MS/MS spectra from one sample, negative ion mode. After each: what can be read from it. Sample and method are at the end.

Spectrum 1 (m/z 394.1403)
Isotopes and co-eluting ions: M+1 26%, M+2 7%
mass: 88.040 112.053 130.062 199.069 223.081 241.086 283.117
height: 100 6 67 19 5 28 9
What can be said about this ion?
By mass alone: 88.040 C3H6NO2-. Candidate ion formulas, none certain: C19H19F3N3O3- 0.27. Eluted at 5.6 min.

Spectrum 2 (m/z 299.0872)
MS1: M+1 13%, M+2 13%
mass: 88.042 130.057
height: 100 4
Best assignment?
By mass alone: 88.042 C3H6NO2-. Candidate ion formulas, none certain: C16H15N2O2S- 0.21. Eluted at 5.6 min.

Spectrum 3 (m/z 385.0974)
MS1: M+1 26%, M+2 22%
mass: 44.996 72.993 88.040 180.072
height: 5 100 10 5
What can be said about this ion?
By mass alone: 88.040 C3H6NO2-, 72.993 C2HO3-. Candidate ion formulas, none certain: C18H17N4O4S- 0.39. Eluted at 5.6 min.

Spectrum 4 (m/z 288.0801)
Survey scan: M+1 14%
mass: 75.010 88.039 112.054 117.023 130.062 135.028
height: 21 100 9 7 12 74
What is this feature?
By mass alone: 88.039 C3H6NO2-, 75.010 C2H3O3-. Candidate ion formulas, none certain: C14H14N3O2S- 0.39. Eluted at 5.6 min.

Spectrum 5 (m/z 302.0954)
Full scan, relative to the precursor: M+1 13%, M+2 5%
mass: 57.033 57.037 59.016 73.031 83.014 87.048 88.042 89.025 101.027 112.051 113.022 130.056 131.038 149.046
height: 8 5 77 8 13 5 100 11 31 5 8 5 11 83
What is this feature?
By mass alone: 88.042 C3H6NO2-, 83.014 C4H3O2-, 73.031 C3H5O2-, 57.033 C3H5O-. Eluted at 5.6 min.

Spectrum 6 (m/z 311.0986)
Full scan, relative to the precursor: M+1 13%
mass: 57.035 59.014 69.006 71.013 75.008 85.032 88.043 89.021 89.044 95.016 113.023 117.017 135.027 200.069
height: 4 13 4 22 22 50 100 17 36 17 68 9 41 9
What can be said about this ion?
Composition C11H19O10-; not identified further. Much of the strong signal is not assigned to this ion. Eluted at 5.6 min.

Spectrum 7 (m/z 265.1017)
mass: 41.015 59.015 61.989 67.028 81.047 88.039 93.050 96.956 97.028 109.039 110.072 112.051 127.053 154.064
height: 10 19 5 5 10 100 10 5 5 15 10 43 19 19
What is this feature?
Candidate ion formulas, none certain: C13H17N2O2S- 0.68. If right, neutral C13H18N2O2S, [M-H]-. If C13H17N2O2S-: fragment formulas: 127.053 C5H7N2O2-, 109.039 C5H5N2O-, 97.028 C5H5O2-, 93.050 C2H9N2S-, 88.039 C3H6NO2-, 81.047 C4H5N2-, 59.015 C2H3O2-. Eluted at 5.6 min.

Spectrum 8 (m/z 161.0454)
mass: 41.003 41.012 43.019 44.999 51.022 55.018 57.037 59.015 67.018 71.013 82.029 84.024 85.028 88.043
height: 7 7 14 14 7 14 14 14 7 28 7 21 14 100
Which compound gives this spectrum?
Ion formula probably C6H9O5-. A better scan would help confirm this. Much of the strong signal is not assigned to this ion. Eluted at 5.6 min.

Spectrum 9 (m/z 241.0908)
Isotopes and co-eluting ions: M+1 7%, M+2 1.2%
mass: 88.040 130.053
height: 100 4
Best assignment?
Ion formula probably C8H17O8-. This ion alone may not settle the call. Much of the strong signal is not assigned to this ion. Eluted at 5.6 min.

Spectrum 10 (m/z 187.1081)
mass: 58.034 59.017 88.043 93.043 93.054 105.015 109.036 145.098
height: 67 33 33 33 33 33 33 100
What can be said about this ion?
[M-H]- of C8H16N2O3; best candidate, uncertain: N-alpha-acetyllysine, CC(=O)NC(CCCCN)C(=O)O. Much of the strong signal is not assigned to this ion. Eluted at 5.6 min.

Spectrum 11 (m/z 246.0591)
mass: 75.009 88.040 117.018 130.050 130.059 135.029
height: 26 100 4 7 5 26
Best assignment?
By mass alone: 88.040 C3H6NO2-, 75.009 C2H3O3-. Eluted at 5.6 min.

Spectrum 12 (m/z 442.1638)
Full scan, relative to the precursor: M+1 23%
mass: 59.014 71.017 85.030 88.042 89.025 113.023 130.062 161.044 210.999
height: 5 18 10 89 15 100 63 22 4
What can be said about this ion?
By mass alone: 88.042 C3H6NO2-, 85.030 C4H5O2-, 59.014 C2H3O2-. Eluted at 5.5 min.

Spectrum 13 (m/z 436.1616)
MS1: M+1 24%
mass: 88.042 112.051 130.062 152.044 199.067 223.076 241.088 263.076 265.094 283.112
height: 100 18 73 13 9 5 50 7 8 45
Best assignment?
By mass alone: 88.042 C3H6NO2-. Eluted at 5.6 min.

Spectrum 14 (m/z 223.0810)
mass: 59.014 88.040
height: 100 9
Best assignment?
Composition C8H15O7-; not identified further. A better scan would help confirm this. Eluted at 5.6 min.
Chance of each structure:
Rhamnose, CC1OC(O)C(O)C(O)C1O as [M+CH3COO]-, p=0.17
Mannitol 1-acetate, CC(=O)OCC(O)C(O)C(O)C(O)CO as [M-H]-, p=0.04
other, p=0.79
Peak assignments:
59.014 = C2H3O2- loss of C6H12O5

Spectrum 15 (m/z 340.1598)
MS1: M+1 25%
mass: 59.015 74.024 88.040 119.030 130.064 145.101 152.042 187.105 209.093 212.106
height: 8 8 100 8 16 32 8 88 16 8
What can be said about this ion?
By mass alone: 88.040 C3H6NO2-, 74.024 C2H4NO2-, 59.015 C2H3O2-. Eluted at 5.6 min.

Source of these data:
Species: Homo sapiens
MS platform: ABI Sciex 6600 TripleTOF
Strain: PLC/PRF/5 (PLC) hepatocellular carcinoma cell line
Material: Cultured cells
Genotype: circLARP2 knockout
Sample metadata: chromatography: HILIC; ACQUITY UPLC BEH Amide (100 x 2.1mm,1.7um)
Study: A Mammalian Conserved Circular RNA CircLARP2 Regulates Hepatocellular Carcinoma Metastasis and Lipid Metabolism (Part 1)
